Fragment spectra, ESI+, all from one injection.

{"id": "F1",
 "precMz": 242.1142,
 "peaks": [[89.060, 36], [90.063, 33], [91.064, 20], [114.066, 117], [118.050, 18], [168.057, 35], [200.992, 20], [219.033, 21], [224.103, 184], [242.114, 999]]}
Precursor loses H2O to 224.103. Candidate ion formulas, none certain: C10H16N3O4+ 0.54. The first would be C10H15N3O4 as [M+H]+. Under C10H16N3O4+: fragment formulas: 224.103 C10H14N3O3+, 118.050 C4H8NO3+, 114.066 C4H8N3O+, 89.060 C4H9O2+. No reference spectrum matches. Collision energy 20.

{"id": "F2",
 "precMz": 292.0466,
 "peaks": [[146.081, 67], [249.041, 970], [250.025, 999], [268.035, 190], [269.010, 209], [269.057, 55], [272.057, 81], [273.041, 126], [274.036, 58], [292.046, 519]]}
Precursor loses HNCO to 249.041. No confident formula. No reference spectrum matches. Collision energy 20.

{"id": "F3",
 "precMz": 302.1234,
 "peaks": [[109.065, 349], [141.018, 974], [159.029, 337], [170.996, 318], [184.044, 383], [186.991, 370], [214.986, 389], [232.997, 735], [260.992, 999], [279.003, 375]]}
Tentative composition C13H20NO7+. Much of the strong signal is not assigned to this ion. Collision energy 20.

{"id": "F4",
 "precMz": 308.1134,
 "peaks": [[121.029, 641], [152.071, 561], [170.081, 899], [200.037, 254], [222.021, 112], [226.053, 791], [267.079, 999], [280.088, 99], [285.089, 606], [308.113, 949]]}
Fragments with one fitting formula: 170.081 C8H12NO3+, 152.071 C8H10NO2+. No confident formula. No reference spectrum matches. Collision energy 20.

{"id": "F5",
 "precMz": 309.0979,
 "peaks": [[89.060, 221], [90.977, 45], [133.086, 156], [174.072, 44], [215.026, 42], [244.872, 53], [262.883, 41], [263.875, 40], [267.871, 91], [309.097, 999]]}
Fragments with one fitting formula: 89.060 C4H9O2+. Commonly read as 89.060 (polyethylene glycol unit), though other structures fit. No confident formula. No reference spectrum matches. Collision energy 20.

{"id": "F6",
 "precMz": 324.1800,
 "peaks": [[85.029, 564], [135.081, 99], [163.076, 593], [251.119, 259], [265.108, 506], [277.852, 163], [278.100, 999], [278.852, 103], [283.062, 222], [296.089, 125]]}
Precursor loses C3H9N to 265.108. Fragments with one fitting formula: 135.081 C9H11O+, 85.029 C4H5O2+. No confident formula. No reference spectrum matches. Collision energy 20.

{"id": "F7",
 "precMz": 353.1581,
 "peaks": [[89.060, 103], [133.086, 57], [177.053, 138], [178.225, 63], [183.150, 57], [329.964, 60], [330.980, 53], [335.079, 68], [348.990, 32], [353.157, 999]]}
Fragments with one fitting formula: 133.086 C6H13O3+, 89.060 C4H9O2+. Commonly read as 133.086 (polyethylene glycol unit), 89.060 (polyethylene glycol unit), though other structures fit. No confident formula. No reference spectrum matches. Collision energy 20.

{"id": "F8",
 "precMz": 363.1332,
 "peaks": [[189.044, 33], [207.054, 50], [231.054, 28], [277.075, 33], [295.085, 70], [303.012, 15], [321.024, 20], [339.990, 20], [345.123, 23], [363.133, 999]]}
Probably not a sample metabolite as such: calcium adduct ion, CaC14H27O8+. A better scan would help confirm this. Collision energy 20.

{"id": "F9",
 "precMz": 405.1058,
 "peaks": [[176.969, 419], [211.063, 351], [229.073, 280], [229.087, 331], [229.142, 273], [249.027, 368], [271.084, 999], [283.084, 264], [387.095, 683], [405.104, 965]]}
Precursor loses H2O to 387.095, C6H8O6 to 229.073. Candidate ion formulas, none certain: C15H22N2O9P+ 0.71. The first would be C15H21N2O9P as [M+H]+. Under C15H22N2O9P+: fragments: 387.095 C15H20N2O8P+, 283.084 C12H16N2O4P+, 271.084 C11H16N2O4P+, 249.027 C7H10N2O6P+, 229.087 C14H13O3+, 229.073 C9H14N2O3P+, 176.969 C3H2N2O5P+. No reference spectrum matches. Collision energy 20.

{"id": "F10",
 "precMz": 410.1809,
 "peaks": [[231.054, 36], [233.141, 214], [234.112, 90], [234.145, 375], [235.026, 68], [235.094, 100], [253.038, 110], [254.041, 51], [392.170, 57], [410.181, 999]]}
Tentative composition C20H28NO8+. Another ion of the same compound would help confirm this. Collision energy 20.

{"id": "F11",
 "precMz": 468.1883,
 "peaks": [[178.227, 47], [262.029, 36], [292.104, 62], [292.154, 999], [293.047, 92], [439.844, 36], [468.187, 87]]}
No confident formula. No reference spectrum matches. Collision energy 20.

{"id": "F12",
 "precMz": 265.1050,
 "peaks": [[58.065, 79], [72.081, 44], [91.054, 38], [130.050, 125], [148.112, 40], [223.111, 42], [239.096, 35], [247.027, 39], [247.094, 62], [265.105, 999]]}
Precursor loses H2O to 247.094. Fragments with one fitting formula: 130.050 C5H8NO3+, 91.054 C7H7+, 72.081 C4H10N+, 58.065 C3H8N+. Commonly read as 91.054 (benzyl or tropylium), though other structures fit. No confident formula. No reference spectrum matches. Collision energy 25.

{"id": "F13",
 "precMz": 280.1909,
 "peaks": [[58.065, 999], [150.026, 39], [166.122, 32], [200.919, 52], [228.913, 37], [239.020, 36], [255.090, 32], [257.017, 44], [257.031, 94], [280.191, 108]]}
[M+H]+ of C16H25NO3; a weak lead is Axomadol, COc1cccc(C2(O)CC(O)CCC2CN(C)C)c1 or something close to it. Collision energy 25.
Structure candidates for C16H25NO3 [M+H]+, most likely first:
Axomadol, COc1cccc(C2(O)CC(O)CCC2CN(C)C)c1 (43%)
COc1cc(C2(O)CCCCC2CN(C)C)ccc1O (3%)
something else (54%)
Assigned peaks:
58.065 = C3H8N+
280.191 = C16H26NO3+ precursor

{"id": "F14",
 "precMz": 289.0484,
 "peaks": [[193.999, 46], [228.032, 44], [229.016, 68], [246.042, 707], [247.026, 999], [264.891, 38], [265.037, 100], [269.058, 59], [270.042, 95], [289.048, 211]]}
Probably not a sample metabolite as such: iron adduct ion, FeC9H17N2O5+. A better scan would help confirm this. Collision energy 25.

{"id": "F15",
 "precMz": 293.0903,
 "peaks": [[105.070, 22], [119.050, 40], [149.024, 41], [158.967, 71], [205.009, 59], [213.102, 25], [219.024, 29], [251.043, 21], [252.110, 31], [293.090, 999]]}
Precursor loses C3H6 to 251.043. Fragments with one fitting formula: 105.070 C8H9+. No confident formula. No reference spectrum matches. Collision energy 25.

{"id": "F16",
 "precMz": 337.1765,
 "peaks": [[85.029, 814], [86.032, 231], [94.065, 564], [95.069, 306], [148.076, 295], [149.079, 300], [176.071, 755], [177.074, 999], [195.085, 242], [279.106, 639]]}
Ion formula C20H26NaO3+; adduct and structure open. Another ion of the same compound would help confirm this. Much of the strong signal is not assigned to this ion. Collision energy 25.

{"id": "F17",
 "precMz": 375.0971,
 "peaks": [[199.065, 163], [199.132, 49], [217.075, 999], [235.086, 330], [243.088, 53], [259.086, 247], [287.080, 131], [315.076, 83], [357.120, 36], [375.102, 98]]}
Precursor loses C6H8O6 to 199.065. Candidate ion formulas, none certain: C13H19N4O7S+ 0.51. The first would be C13H18N4O7S as [M+H]+. Under C13H19N4O7S+: peaks explained: 315.076 C11H15N4O5S+, 243.088 C12H11N4O2+, 235.086 C7H15N4O3S+, 217.075 C7H13N4O2S+, 199.132 C11H19O3+. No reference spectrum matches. Collision energy 25.

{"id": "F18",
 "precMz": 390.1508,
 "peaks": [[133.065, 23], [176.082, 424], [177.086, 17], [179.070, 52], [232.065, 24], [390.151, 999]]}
Candidate ion formulas, none certain: C15H24N3O9+ 0.73. The first would be C15H23N3O9 as [M+H]+. Under C15H24N3O9+: main product ions: 179.070 C10H11O3+, 176.082 C9H10N3O+, 133.065 C9H9O+. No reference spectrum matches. Collision energy 25.

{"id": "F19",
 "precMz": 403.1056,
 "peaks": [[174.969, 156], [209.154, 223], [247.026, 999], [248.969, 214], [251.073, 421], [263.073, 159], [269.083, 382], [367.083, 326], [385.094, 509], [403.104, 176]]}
Precursor loses H2O to 385.094, 2 H2O to 367.083. No confident formula. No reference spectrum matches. Collision energy 25.

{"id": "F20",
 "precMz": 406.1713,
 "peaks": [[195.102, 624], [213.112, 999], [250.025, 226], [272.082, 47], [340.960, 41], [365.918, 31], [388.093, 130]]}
Candidate ion formulas, none certain: C17H28NO10+ 0.28. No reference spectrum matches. Collision energy 25.

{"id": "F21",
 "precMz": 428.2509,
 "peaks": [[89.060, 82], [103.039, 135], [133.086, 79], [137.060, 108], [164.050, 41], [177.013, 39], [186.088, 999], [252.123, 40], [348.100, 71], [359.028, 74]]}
Fragments with one fitting formula: 137.060 C8H9O2+, 133.086 C6H13O3+, 103.039 C4H7O3+, 89.060 C4H9O2+. No confident formula. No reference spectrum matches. Collision energy 25.

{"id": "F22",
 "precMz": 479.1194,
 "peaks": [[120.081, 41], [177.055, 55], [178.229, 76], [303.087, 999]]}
Ion formula C22H23O12+; adduct and structure open. A better scan would help confirm this. Collision energy 25.
Assigned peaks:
177.055 = C10H9O3+
303.087 = C16H15O6+

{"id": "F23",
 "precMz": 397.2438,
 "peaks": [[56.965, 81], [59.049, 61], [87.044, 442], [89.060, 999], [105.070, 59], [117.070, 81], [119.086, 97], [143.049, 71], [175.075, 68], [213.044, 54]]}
Tentative composition C18H37O9+. Another ion of the same compound would help confirm this. Collision energy 60.
Assigned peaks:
59.049 = C3H7O+
87.044 = C4H7O2+
89.060 = C4H9O2+
105.070 = C8H9+
117.070 = C9H9+
119.086 = C9H11+
143.049 = C10H7O+
175.075 = C11H11O2+

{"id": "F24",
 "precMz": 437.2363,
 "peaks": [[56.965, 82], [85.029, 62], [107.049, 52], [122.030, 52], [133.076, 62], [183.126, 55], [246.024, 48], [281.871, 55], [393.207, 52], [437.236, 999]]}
Tentative composition C18H38NaO10+. Another ion of the same compound would help confirm this. Collision energy 60.

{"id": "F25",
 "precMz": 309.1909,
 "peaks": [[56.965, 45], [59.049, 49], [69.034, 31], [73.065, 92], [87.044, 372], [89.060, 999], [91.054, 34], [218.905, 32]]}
C14H29O7+; most likely C14H28O7 as [M+H]+. No structure assigned. Collision energy 50.
Structure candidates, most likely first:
21-Crown-7, C1COCCOCCOCCOCCOCCOCCO1 as [M+H]+ (41%)
heptaethylene glycol, OCCOCCOCCOCCOCCOCCOCCO as [M+H-H2O]+ (40%)
something else (19%)
Assigned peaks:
59.049 = C3H7O+
73.065 = C4H9O+
87.044 = C4H7O2+
89.060 = C4H9O2+

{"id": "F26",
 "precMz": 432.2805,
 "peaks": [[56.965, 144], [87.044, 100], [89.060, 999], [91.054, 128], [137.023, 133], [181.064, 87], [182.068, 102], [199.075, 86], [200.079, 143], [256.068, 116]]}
Tentative composition C18H42NO10+. Another ion of the same compound would help confirm this. Collision energy 80.
Assigned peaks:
87.044 = C4H7O2+
89.060 = C4H9O2+
91.054 = C7H7+
137.023 = C7H5O3+
181.064 = C13H9O+
199.075 = C13H11O2+

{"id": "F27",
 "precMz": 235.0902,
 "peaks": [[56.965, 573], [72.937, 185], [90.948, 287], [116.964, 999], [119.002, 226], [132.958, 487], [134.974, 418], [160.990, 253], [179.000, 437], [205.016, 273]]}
No confident formula. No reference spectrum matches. Collision energy 60.

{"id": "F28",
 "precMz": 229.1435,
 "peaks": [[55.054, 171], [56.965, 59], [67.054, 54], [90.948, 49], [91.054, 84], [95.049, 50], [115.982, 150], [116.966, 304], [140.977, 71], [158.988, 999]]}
Tentative composition C12H21O4+. The call may need more than this one scan. Much of the strong signal is not assigned to this ion. Collision energy 50.

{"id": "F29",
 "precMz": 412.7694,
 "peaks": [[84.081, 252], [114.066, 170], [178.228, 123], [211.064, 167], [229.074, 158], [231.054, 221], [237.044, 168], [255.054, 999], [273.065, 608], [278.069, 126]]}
Fragments with one fitting formula: 114.066 C4H8N3O+, 84.081 C5H10N+. Commonly read as 84.081 (lysine or pipecolate immonium), though other structures fit. No confident formula. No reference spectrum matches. Collision energy 50.

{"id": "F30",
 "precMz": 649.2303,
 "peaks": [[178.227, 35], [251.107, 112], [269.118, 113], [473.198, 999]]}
Precursor loses C6H8O6 to 473.198. Candidate ion formulas, none certain: C36H33N4O8+ 0.09. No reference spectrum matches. Collision energy 40.

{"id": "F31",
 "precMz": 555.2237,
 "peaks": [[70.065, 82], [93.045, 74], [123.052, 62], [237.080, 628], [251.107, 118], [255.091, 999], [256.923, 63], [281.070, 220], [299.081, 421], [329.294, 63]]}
Fragments with one fitting formula: 93.045 C5H5N2+, 70.065 C4H8N+. Candidate ion formulas, none certain: C23H35N6O8S+ 0.15. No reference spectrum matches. Collision energy 40.

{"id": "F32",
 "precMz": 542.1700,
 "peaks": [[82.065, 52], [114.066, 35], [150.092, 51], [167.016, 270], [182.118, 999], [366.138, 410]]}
Precursor loses C6H8O6 to 366.138. Fragments with one fitting formula: 150.092 C9H12NO+, 82.065 C5H8N+. Candidate ion formulas, none certain: C24H32NO11S+ 0.41. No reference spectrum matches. Collision energy 40.

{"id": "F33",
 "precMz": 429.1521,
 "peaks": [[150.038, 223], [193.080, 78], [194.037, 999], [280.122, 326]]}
[M+H]+ of C22H25ClN4OS; best candidate, uncertain: CSc1ccccc1C(=N)N1CCN(CCc2cc3c(cc2Cl)NC(=O)C3)CC1. Class: Indoles and derivatives. Collision energy 40.
Structure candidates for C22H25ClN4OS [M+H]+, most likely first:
CSc1ccccc1C(=N)N1CCN(CCc2cc3c(cc2Cl)NC(=O)C3)CC1 (62%)
something else (38%)
Assigned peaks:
150.038 = C8H8NS+
193.080 = C10H13N2S+
194.037 = C10H9ClNO+
280.122 = C14H19ClN3O+

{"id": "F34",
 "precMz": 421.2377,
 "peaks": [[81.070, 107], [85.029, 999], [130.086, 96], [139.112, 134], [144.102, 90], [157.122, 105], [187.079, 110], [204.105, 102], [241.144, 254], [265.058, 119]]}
Fragments with one fitting formula: 157.122 C9H17O2+, 144.102 C7H14NO2+, 139.112 C9H15O+, 130.086 C6H12NO2+, 85.029 C4H5O2+, 81.070 C6H9+. No confident formula. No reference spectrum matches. Collision energy 40.

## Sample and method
Organism listed for the study: Homo sapiens
Title: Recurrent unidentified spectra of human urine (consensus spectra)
